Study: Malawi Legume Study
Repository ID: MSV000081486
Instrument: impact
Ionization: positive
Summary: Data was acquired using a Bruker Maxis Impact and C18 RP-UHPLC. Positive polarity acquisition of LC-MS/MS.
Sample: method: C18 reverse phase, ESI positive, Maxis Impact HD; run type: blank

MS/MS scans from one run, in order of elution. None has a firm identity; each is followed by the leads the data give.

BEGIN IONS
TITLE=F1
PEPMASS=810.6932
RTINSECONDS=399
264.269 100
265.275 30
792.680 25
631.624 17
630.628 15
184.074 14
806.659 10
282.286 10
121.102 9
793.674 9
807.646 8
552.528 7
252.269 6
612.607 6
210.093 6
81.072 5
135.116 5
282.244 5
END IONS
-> Neutral losses: H2O to 792.680, C6H12O6 to 630.628. Small ions: 121.102 C9H13+. No confident formula. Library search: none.

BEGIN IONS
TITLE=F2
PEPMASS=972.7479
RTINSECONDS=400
264.269 100 C18H34N+
630.618 31 C42H80NO2+
631.624 17
265.274 15
954.748 11
955.727 10 C58H99O10+
252.269 9 C17H34N+
648.622 9
282.280 9 C18H36NO+
283.287 7
613.619 5
649.623 5
972.748 4 C58H102NO10+ precursor
600.607 4
612.613 4
650.637 3
659.184 2
629.605 2
END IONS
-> Ion formula probably C58H102NO10+. Confidence 0.62.

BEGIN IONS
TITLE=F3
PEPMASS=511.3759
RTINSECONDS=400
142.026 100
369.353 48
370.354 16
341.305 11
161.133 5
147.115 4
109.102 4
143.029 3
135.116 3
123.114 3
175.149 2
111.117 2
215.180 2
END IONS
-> Candidate ion formulas, none certain: C31H52NaO4+, score 0.08. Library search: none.

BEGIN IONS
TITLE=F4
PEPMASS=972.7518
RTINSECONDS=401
264.268 100 C18H34N+
630.616 36 C42H80NO2+
265.271 26
954.733 17 C58H100NO9+
282.277 13
631.626 13
955.729 11 C58H99O10+
648.631 11 C42H82NO3+
252.265 9
632.624 7
612.616 5
956.729 5
649.651 4 C43H85O3+
633.633 3
792.652 3
726.772 3
264.146 2
600.619 2
END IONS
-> Ion formula probably C58H102NO10+. A better scan would help confirm this. Confidence 0.69.

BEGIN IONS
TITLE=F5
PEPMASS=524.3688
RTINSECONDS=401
184.074 100 C5H15NO4P+
524.374 75 C26H55NO7P+ precursor
104.105 40
142.024 21
341.303 18 C21H41O3+
106.050 15 C3H8NO3+
185.081 12 C9H13O4+
86.094 11
124.999 11 C2H6O4P+
521.374 11
383.352 10 C24H47O3+
506.325 7
166.125 6
299.833 6
105.108 6
506.356 6
186.126 5
99.087 5
END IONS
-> Ion formula probably C26H55NO7P+. Class: Glycerophospholipids. Confidence 0.87.

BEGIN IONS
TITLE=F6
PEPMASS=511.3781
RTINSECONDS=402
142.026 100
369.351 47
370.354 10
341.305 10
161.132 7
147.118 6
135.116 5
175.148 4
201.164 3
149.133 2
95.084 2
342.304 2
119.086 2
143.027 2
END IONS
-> Small ions: 161.132 C12H17+, 147.118 C11H15+. No confident formula. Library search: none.

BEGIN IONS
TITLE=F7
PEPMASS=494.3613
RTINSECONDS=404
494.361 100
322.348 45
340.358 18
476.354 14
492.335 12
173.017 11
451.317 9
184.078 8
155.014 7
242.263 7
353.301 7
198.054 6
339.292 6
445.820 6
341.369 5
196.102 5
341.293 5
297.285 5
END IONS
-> Ion formula probably C25H53NO6P+.

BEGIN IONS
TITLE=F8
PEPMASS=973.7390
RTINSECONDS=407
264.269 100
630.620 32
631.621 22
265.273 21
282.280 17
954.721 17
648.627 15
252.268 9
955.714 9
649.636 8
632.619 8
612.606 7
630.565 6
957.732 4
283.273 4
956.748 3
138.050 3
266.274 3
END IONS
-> [M+H]+ of Hex2Cer 42:2;O2, C54H101NO13. The selected precursor is its M+1 isotope peak. Confidence 0.92.

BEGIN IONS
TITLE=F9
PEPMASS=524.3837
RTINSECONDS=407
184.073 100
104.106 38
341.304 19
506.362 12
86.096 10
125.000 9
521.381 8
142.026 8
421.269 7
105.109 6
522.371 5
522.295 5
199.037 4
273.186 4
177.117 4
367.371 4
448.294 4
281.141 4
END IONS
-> Small ions: 104.106 C5H14NO+, 86.096 C5H12N+. Often a marker: 104.106 (choline); isomers are possible. No confident formula. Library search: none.

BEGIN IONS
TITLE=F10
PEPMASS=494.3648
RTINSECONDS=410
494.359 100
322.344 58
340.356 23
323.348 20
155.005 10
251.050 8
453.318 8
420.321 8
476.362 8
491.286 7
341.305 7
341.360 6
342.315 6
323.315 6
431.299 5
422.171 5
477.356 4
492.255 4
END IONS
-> Ion formula probably C25H53NO6P+. A better scan would help confirm this.

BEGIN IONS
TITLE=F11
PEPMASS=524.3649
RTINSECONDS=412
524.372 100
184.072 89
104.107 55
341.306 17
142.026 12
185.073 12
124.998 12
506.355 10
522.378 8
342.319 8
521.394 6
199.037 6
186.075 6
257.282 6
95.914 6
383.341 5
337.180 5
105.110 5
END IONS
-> Neutral losses: H2O to 506.355. Small ions: 104.107 C5H14NO+. Often a marker: 104.107 (choline); isomers are possible. No confident formula. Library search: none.

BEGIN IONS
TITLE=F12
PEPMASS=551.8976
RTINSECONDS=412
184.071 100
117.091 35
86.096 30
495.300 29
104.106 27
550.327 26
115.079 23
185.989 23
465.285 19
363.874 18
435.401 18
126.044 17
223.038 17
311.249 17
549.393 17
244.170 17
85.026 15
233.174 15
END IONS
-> Small ions: 86.096 C5H12N+. No confident formula. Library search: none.

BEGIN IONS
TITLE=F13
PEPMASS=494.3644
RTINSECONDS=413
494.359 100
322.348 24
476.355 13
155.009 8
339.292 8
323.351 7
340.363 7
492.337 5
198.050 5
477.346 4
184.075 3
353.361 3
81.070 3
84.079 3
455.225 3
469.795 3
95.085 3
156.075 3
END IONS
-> Ion formula probably C25H53NO6P+. A better scan would help confirm this.

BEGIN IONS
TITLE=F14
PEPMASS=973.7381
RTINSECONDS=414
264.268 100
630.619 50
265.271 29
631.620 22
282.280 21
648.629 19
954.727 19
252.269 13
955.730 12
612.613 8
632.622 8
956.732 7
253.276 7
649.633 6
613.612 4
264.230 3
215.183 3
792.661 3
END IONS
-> [M+H]+ of Hex2Cer 42:2;O2, C54H101NO13. The selected precursor is its M+1 isotope peak. Confidence 0.92.

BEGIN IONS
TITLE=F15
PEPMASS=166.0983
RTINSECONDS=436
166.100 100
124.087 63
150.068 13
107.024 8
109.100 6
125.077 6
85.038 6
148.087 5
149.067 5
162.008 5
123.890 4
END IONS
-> Neutral losses: C2H2O to 124.087, C3H9N to 107.024. Candidate ion formulas, none certain: C8H12N3O+, score 0.51. The first would be C8H11N3O as [M+H]+. Under C8H12N3O+: fragments: 148.087 C8H10N3+, 124.087 C6H10N3+, 107.024 C5H3N2O+. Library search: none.

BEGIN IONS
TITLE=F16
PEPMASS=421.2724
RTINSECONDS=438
155.009 100 C3H8O5P+
421.267 31 C21H42O6P+ precursor
267.268 24 C18H35O+
95.081 16
111.117 10 C8H15+
109.107 10
249.259 10 C18H33+
141.023 9
419.233 8
226.960 6
268.261 6
364.186 6
125.131 5
332.155 5
365.130 5
151.071 5
112.120 5
198.995 5
END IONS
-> Ion formula probably C21H42O6P+. Confidence 0.60.
Structure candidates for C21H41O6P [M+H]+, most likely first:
CPA(18:0/0:0), CCCCCCCCCCCCCCCCCC(=O)OCC1COP(=O)(O)O1 0.19
CCCCCCCC=CCCCCCCCCC1OCC(COP(=O)(O)O)O1 0.10
CCCCCCCCC=CCCCCCCCC1OCC(COP(=O)(O)O)O1 0.04
something else 0.67

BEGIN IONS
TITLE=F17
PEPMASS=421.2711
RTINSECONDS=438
155.011 100 C3H8O5P+
267.270 36 C18H35O+
421.274 22 C21H42O6P+ precursor
419.263 10
111.118 10 C8H15+
85.101 9 C6H13+
249.257 8 C18H33+
265.252 8 C18H33O+
255.140 7
232.172 7
215.135 6
110.089 6
239.150 6
99.986 6
142.167 6
223.115 6
187.149 6 C14H19+
378.205 6
END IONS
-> Ion formula probably C21H42O6P+. Confidence 0.61.
Structure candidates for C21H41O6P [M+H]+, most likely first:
CPA(18:0/0:0), CCCCCCCCCCCCCCCCCC(=O)OCC1COP(=O)(O)O1 0.32
something else 0.68

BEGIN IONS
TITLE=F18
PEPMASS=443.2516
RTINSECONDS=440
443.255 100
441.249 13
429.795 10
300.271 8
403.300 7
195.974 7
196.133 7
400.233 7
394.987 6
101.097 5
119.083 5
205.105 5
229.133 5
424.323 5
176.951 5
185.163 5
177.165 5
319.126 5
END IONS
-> Ion formula probably C21H41NaO6P+. This ion alone may not settle the call.

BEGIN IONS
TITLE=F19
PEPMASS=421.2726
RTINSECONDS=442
155.011 100 C3H8O5P+
267.269 36 C18H35O+
421.269 22 C21H42O6P+ precursor
98.985 19 H4O4P+
268.270 10
81.072 10
109.101 9 C8H13+
265.253 9 C18H33O+
83.086 8 C6H11+
95.084 8
195.118 6 C15H15+
85.102 6 C6H13+
309.211 6
113.130 5
223.118 5
149.026 4
88.040 4
232.079 4
END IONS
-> Ion formula probably C21H42O6P+. Confidence 0.70.

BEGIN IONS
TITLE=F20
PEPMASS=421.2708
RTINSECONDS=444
155.011 100 C3H8O5P+
267.268 33 C18H35O+
98.985 23 H4O4P+
421.268 21 C21H42O6P+ precursor
109.096 14
97.099 12
111.114 12
133.090 7
153.129 7 C10H17O+
157.017 7
237.117 7
193.024 6
387.169 6
265.246 5
282.132 5
419.272 5
123.116 5 C9H15+
250.249 5
END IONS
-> C21H42O6P+; most likely C21H41O6P as [M+H]+. No structure assigned. Confidence 0.81.
Structure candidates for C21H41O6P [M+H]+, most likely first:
CPA(18:0/0:0), CCCCCCCCCCCCCCCCCC(=O)OCC1COP(=O)(O)O1 0.29
CCCCCCCC=CCCCCCCCCC1OCC(COP(=O)(O)O)O1 0.08
something else 0.63

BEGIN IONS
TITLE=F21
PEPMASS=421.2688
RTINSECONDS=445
155.011 100 C3H8O5P+
267.270 29 C18H35O+
98.984 20 H4O4P+
123.117 16 C9H15+
111.116 15 C8H15+
95.087 14
81.069 10 C6H9+
195.121 9
421.263 9
265.256 8
109.102 7 C8H13+
89.057 7
302.248 6
268.270 6
377.248 5 C19H38O5P+
337.105 5
115.071 5
127.074 5 C7H11O2+
END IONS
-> Ion formula probably C21H42O6P+. Confidence 0.70.

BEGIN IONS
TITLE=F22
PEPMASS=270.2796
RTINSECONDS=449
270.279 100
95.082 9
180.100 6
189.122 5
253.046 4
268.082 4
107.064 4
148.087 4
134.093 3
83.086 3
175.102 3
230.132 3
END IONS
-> Ion formula probably C17H36NO+.

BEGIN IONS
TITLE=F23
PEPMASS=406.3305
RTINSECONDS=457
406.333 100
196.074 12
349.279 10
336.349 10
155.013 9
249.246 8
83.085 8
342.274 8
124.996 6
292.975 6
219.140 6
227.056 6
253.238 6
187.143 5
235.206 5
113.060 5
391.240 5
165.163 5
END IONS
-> Ion formula probably C25H44NO3+. A better scan would help confirm this.

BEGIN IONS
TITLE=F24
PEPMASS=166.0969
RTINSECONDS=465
124.086 100 C6H10N3+
166.097 93 C8H12N3O+ precursor
118.965 7
151.013 7
107.064 6
84.047 6
147.093 4
148.088 4 C8H10N3+
125.084 4
123.090 3
125.066 3
149.066 3
END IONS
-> Ion formula probably C8H12N3O+. A better scan would help confirm this. Confidence 0.56.
Structure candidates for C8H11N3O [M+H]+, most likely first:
CC(=O)Nc1cnc(C)nc1C (in silico) 0.04
N-(2,5-dimethylpyrimidin-4-yl)acetamide, CC(=O)Nc1nc(C)ncc1C (in silico) 0.04
N-(4,6-dimethylpyrimidin-2-yl)acetamide, CC(=O)Nc1nc(C)cc(C)n1 0.03
1-(4,6-dimethyl-1,3,5-triazin-2-yl)propan-2-one, CC(=O)Cc1nc(C)nc(C)n1 0.03
something else 0.86

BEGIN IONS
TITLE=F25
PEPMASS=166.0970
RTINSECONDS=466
166.097 100 C8H12N3O+ precursor
124.087 82 C6H10N3+
125.088 11
148.089 7
125.075 7
102.053 5
124.059 5
83.063 4
151.009 3
127.103 3
143.994 3
END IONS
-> C8H12N3O+; most likely C8H11N3O as [M+H]+. No structure assigned. A better scan would help confirm this. Confidence 0.83.
